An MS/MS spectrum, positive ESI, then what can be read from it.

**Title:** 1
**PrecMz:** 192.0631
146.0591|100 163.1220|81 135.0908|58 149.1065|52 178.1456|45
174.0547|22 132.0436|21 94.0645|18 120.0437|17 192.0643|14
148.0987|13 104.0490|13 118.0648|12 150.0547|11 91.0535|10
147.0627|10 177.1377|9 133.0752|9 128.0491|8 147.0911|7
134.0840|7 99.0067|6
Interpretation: Ion formula probably C10H10NO3+. Some main peaks are unassigned, so the spectrum may be mixed. Retention time: 6.7 min.

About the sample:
Organism: Burkholderia
Instrument: impact
Medium: LB
Strain: Burkholderia cenocepacia K56-2
Genotype: wild type
Time: 48 h
Extract: ethyl acetate
Title: Burkholderia trimethoprim LB
Keywords: Burkholderia, Trimethoprim
